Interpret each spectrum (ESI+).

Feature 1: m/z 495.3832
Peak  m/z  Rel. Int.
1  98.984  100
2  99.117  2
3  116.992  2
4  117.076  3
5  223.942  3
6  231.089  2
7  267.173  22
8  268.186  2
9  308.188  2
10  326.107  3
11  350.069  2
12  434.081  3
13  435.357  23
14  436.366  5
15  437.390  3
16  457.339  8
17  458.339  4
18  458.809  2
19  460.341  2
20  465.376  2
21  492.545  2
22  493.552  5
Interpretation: Ion formula probably C26H56O6P+. This scan alone may not settle the call. Estimated probability 0.75. RT = 537 s.
Peaks:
98.984: H4O4P+
435.357: C24H52O4P+ loss of C2H4O2

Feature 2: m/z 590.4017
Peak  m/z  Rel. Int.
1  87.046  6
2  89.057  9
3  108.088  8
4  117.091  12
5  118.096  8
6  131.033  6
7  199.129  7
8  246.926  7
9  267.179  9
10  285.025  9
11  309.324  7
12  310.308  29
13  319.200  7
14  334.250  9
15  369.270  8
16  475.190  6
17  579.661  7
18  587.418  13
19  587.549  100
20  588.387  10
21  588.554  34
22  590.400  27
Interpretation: Ion formula probably C32H57NNaO7+. This ion alone may not settle the call. Much of the strong signal is not assigned to this ion. RT = 539 s

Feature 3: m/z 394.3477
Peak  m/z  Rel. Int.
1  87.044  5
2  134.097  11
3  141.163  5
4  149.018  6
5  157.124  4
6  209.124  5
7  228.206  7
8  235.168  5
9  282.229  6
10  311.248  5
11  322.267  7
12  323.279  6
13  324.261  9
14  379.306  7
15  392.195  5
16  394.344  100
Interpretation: Ion formula probably C28H44N+. This scan alone may not settle the call. RT = 543 s

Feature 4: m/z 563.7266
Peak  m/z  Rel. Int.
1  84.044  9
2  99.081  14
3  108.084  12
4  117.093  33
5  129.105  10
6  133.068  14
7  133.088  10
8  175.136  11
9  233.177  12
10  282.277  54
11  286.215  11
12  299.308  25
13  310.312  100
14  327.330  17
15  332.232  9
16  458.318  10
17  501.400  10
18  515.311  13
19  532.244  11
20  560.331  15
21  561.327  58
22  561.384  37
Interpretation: Small ions: 99.081 C6H11O+, 84.044 C4H6NO+. No formula scored well. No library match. RT = 533 s

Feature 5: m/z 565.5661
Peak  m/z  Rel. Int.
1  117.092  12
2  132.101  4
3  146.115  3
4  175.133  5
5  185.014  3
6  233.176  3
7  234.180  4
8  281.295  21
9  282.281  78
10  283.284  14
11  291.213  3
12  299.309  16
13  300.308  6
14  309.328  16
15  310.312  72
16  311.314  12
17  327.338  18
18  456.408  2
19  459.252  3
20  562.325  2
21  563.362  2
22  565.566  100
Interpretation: Composition C36H73N2O2+; not identified further. This scan alone may not settle the call. RT = 539 s

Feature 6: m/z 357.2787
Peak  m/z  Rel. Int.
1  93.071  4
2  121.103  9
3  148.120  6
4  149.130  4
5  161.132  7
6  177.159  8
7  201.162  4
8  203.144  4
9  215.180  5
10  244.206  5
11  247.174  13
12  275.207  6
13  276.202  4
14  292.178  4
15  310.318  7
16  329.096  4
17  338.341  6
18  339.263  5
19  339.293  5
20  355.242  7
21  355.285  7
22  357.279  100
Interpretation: Ion formula probably C24H37O2+. RT = 535 s

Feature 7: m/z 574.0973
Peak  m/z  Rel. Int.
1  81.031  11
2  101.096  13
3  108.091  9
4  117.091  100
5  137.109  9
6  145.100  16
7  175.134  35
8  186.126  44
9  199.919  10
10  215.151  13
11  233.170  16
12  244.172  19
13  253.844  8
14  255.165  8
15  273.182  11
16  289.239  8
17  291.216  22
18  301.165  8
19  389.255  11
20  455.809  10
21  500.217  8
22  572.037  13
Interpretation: Small ions: 117.091 C6H13O2+, 101.096 C6H13O+. Formula candidates: C16H29N3NaO14S2+ (score 0.13, explains 72%). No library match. RT = 542 s

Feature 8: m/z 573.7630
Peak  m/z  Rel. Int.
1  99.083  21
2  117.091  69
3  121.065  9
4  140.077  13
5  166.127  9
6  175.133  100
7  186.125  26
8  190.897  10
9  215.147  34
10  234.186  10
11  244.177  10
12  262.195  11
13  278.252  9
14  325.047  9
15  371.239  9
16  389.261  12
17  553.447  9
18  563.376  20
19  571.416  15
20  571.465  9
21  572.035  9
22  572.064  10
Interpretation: Small ions: 121.065 C8H9O+, 117.091 C6H13O2+. No formula scored well. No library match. RT = 544 s

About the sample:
Sample origin: Homo sapiens
Acquired on: maXis
Study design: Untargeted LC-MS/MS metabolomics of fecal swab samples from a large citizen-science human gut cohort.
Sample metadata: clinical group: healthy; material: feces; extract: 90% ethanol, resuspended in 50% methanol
Study: AmericanGut3K dataset
Tags: Fecal
